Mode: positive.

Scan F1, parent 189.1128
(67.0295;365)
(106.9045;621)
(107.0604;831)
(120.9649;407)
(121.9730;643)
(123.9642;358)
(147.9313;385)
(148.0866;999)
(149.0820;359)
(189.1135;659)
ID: Ion formula C10H13N4+; adduct and structure open. A better scan would help confirm this. Retention 7.0 min.

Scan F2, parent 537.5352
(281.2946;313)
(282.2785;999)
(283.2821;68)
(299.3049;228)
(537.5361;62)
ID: [M+H]+ of C34H68N2O2; a weak lead is N-[2-(hexadecanoylamino)ethyl]hexadecanamide, CCCCCCCCCCCCCCCC(=O)NCCNC(=O)CCCCCCCCCCCCCCC or something close to it. Class: Fatty Acyls. (p = 0.68). Retention 7.0 min.
Fragment ions: 537.5361: precursor; 299.3049: C18H39N2O+; 282.2785: C18H36NO+; 281.2946: C18H37N2+
Candidates for C34H68N2O2 [M+H]+, with the chance of each: N-[2-(hexadecanoylamino)ethyl]hexadecanamide, CCCCCCCCCCCCCCCC(=O)NCCNC(=O)CCCCCCCCCCCCCCC 0.68; other 0.32

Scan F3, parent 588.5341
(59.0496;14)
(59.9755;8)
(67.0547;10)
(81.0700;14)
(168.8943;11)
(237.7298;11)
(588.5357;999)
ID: Ion formula probably C38H70NO3+. (p = 0.51). Retention 7.0 min.
Fragment ions: 588.5357: precursor; 81.0700: C6H9+; 67.0547: C5H7+; 59.0496: C3H7O+

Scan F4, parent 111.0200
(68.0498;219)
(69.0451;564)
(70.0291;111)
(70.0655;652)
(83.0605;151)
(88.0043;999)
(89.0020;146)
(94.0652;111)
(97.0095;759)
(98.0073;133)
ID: No confident match or formula. Retention 7.0 min.

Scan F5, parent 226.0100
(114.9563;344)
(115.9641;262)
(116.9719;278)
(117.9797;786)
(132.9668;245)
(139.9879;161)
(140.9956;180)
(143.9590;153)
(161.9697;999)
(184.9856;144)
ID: Reads as inorganic or metal-containing ion. (p = 0.80). Retention 7.0 min.

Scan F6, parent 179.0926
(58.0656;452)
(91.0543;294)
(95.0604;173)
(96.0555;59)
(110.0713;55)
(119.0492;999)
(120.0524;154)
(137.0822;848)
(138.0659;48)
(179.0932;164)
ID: Ion formula C8H11N4O+; adduct and structure open. (p = 0.99). Retention 7.0 min.
Fragment ions: 179.0932: precursor; 138.0659: C6H8N3O+ loss of C2H3N; 137.0822: C6H9N4+ loss of C2H2O; 110.0713: C5H8N3+ loss of C3H3NO; 96.0555: C4H6N3+ loss of C4H5NO; 95.0604: C5H7N2+ loss of C3H4N2O; 58.0656: C3H8N+

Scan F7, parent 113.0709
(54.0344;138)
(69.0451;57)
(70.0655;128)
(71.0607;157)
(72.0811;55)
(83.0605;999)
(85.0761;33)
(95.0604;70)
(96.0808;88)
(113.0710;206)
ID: Ion C5H9N2O+, likely [M+H]+ of C5H8N2O; structure open. (p = 0.78). Retention 7.0 min.
Fragment ions: 113.0710: precursor; 95.0604: C5H7N2+ loss of H2O; 83.0605: C4H7N2+ loss of CH2O; 71.0607: C3H7N2+ loss of C2H2O; 70.0655: C4H8N+ loss of HNCO; 69.0451: C3H5N2+ loss of C2H4O; 54.0344: C3H4N+ loss of C2H5NO

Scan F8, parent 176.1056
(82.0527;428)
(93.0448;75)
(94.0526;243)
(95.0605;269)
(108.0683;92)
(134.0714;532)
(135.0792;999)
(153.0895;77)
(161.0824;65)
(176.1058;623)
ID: Not annotated. Retention 7.0 min.

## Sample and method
MS platform: Q Exactive
Run type: blank
Method: C18 positive ESI, Q Exactive
Dataset: Amerindians UrbanizationGradient
